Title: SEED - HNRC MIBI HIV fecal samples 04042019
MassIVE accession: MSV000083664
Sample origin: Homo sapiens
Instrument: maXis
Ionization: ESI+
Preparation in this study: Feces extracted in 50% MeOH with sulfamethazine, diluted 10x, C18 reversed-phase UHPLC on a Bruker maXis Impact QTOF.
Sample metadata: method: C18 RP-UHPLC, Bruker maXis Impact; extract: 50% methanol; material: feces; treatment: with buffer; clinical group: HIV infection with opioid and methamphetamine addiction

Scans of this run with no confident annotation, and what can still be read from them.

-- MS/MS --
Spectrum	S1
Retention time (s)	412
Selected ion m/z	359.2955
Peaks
81.0721; 30 / 95.0866; 76 "C7H11+" / 107.0861; 68 "C8H11+" / 109.1022; 56 "C8H13+" / 121.1023; 87 "C9H13+" /
135.1184; 100 "C10H15+" / 149.1335; 86 "C11H17+" / 163.1493; 55 "C12H19+" / 177.1643; 38 "C13H21+" / 189.1633; 32
Assignment: Tentatively Lithocholic acid, CC(CCC(=O)O)C1CCC2C3CCC4CC(O)CCC4(C)C3CCC12C (C24H40O3, [M+H-H2O]+). Confidence 0.59.
Structure candidates for C24H40O3 [M+H-H2O]+, most likely first: Lithocholic acid, CC(CCC(=O)O)C1CCC2C3CCC4CC(O)CCC4(C)C3CCC12C, p=59%; CC(CCC(=O)O)C1CCC2C3CCC4CCCC(O)C4(C)C3CCC12C, p=4%; 7alpha-Hydroxy-5beta-cholan-24-oic Acid, CC(CCC(=O)O)C1CCC2C3C(O)CC4CCCCC4(C)C3CCC12C, p=3%; something else, p=34%

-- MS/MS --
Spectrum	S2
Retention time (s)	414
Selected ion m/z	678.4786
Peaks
89.0612; 39 "C4H9O2+" / 133.0873; 75 "C6H13O3+" / 165.0925; 19 "C10H13O2+" / 177.1138; 32 "C8H17O4+" / 247.2069; 60 "C17H27O+" /
291.2324; 100 / 292.2364; 15 / 661.4551; 24 "C35H65O11+ (loss of NH3)" / 662.4603; 14 / 678.4761; 39 "C35H68NO11+ (precursor)"
Assignment: Best ion formula, uncertain: C35H68NO11+. Confidence 0.78.

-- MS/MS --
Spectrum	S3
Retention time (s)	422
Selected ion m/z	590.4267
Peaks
89.0622; 54 / 121.0659; 45 "C8H9O+" / 133.0869; 91 / 147.0811; 34 "C10H11O+" / 165.0919; 55 "C10H13O2+" /
177.1134; 35 / 247.2061; 100 / 291.2327; 99 "C19H31O2+" / 447.2586; 31 / 573.3994; 28
Assignment: Composition C31H60NO9+; not identified further. A better scan would help confirm this. Confidence 0.98.

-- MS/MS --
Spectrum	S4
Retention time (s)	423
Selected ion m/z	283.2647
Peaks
81.0715; 60 "C6H9+" / 83.0871; 100 "C6H11+" / 93.0711; 85 "C7H9+" / 95.0869; 79 "C7H11+" / 97.0662; 48 "C6H9O+" /
97.1030; 58 / 107.0867; 90 "C8H11+" / 121.1029; 82 "C9H13+" / 135.1180; 90 "C10H15+" / 149.1340; 55 "C11H17+"
Assignment: Composition C18H35O2+; not identified further. A better scan would help confirm this. Confidence 0.97.

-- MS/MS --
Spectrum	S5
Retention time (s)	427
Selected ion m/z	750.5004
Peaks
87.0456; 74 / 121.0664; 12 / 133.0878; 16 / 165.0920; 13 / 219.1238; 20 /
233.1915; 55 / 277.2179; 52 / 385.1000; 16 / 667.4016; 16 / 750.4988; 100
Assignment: Low-mass fragments fit 133.0878 C6H13O3+, 121.0664 C8H9O+.

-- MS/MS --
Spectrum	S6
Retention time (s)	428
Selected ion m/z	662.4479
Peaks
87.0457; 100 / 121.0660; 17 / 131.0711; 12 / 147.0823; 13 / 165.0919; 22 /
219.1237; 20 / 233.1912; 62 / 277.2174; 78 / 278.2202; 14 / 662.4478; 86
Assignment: Low-mass fragments fit 121.0660 C8H9O+.

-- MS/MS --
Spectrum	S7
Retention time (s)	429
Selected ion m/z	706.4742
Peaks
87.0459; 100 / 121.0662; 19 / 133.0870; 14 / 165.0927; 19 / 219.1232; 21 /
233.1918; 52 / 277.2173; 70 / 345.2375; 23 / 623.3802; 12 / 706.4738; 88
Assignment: Low-mass fragments fit 133.0870 C6H13O3+, 121.0662 C8H9O+.

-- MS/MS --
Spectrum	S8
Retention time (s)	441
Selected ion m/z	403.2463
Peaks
129.0197; 5 "C5H5O4+" / 139.0045; 2 / 290.1153; 1 "C14H19NaO5+•" / 291.1250; 2 / 311.2964; 2 /
343.2202; 2 / 403.2462; 100 "C22H36NaO5+ (precursor)"
Assignment: Best ion formula, uncertain: C22H36NaO5+. A better scan would help confirm this. Confidence 0.85.
Structure candidates for C22H36O5 [M+Na]+, most likely first: C=C1CCC(C(C)C)C2C1C1CC(C)(O)C(OC(C)=O)CCC(C)(O)C2O1, p=8%; CC(=O)OC1(C)CCC(C(C)C)C2C3OC(CC4(C)OC3(C)CCC4O)C21, p=7%; CC(=O)OCC=C(CO)CCC1OC1(C)CCC=C(C)C(=O)CCC(C)C (in silico), p=5%; something else, p=80%

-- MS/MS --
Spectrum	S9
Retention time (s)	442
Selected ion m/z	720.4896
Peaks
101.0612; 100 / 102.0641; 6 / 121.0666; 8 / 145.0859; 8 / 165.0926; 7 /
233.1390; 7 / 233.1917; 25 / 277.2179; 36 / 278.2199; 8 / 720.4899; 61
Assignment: Low-mass fragments fit 101.0612 C5H9O2+.

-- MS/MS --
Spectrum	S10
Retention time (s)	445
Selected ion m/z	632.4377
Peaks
101.0612; 100 "C5H9O2+" / 102.0652; 5 / 121.0659; 6 "C8H9O+" / 145.0874; 5 "C7H13O3+" / 147.0827; 6 /
165.0912; 9 / 233.1906; 23 / 277.2175; 28 "C18H29O2+" / 278.2232; 6 / 632.4368; 36 "C33H62NO10+ (precursor)"
Assignment: [M+NH4]+ of C33H58O10; a weak lead is CCCCCCCCc1ccc(OCCOCCOCCOCCOCCOCCOCCOCCC(=O)OCC)cc1 or something close to it. Confidence 0.51.
Structure candidates for C33H58O10 [M+NH4]+, most likely first: CCC(=O)OCCOCCOCCOCCOCCOCCOCCOCCOc1ccc(C(C)(C)CC(C)(C)C)cc1 (in silico), p=8%; CCCCCCCCc1ccc(OCCOCCOCCOCCOCCOCCOCCOCCC(=O)OCC)cc1, p=3%; something else, p=89%

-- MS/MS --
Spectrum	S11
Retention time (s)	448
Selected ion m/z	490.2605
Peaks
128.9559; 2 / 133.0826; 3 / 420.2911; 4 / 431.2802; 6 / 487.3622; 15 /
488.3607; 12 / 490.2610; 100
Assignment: Best ion formula, uncertain: C25H41NNaO5S+. This ion alone may not settle the call.

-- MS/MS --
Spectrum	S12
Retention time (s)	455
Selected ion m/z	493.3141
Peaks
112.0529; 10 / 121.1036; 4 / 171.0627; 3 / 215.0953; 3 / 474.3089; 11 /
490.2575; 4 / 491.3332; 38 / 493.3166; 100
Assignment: Best ion formula, uncertain: C26H46NaO7+. This ion alone may not settle the call.

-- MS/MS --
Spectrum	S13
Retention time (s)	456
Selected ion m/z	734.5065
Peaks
115.0767; 100 "C6H11O2+" / 116.0808; 8 / 133.0865; 4 "C6H13O3+" / 165.0916; 7 "C10H13O2+" / 233.1912; 29 "C16H25O+" /
234.1957; 7 / 247.1562; 6 "C12H23O5+" / 277.2177; 24 "C18H29O2+" / 278.2167; 8 / 734.5045; 47 "C38H72NO12+ (precursor)"
Assignment: Tentatively CCCCCCCCc1ccc(OCCOCCOCCOCCOCCOCCOCCOCCOCCOCCOC(=O)CCC)cc1 (C38H68O12, [M+NH4]+). Confidence 0.60.
Structure candidates, most likely first: CCCCCCCCc1ccc(OCCOCCOCCOCCOCCOCCOCCOCCOCCOCCOC(=O)CCC)cc1 as [M+NH4]+, p=60%; C=COCCOCCOCCOCCOCCOCCOCCOCCOCCOCCOCCOc1ccc(CCCCCCCC)cc1 as [M+NH4]+, p=5%; CCCCCCCCc1ccc(OCCOCCOCCOCCOCCOCCOCCOCCOCCOCCOCCOCCN)cc1 as [M+H]+, p=4%; CCCC(=O)OCCOCCOCCOCCOCCOCCOCCOCCOCCOCCOc1ccc(C(C)(C)CC(C)(C)C)cc1 as [M+NH4]+ (in silico), p=3%; something else, p=28%

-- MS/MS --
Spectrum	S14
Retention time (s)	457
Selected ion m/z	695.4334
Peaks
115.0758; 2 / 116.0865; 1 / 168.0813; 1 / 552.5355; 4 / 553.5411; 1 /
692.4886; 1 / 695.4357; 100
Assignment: Composition C36H64NaO11+; not identified further. This ion alone may not settle the call.

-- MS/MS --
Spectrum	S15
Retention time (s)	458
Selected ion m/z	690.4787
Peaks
115.0765; 100 "C6H11O2+" / 116.0794; 11 / 121.0677; 6 / 133.0872; 5 "C6H13O3+" / 147.0835; 5 /
159.1014; 8 / 233.1911; 16 "C16H25O+" / 277.2180; 28 "C18H29O2+" / 552.5329; 11 / 690.4789; 31 "C36H68NO11+ (precursor)"
Assignment: Tentatively CCCCCCCCc1ccc(OCCOCCOCCOCCOCCOCCOCCOCCOCCOC(=O)CCC)cc1 (C36H64O11, [M+NH4]+). Confidence 0.61.
Structure candidates, most likely first: CCCCCCCCc1ccc(OCCOCCOCCOCCOCCOCCOCCOCCOCCOC(=O)CCC)cc1 as [M+NH4]+, p=61%; C=COCCOCCOCCOCCOCCOCCOCCOCCOCCOCCOc1ccc(CCCCCCCC)cc1 as [M+NH4]+, p=6%; CCCCCCCCc1ccc(OCCOCCOCCOCCOCCOCCOCCOCCOCCOCCOCCN)cc1 as [M+H]+, p=5%; something else, p=28%
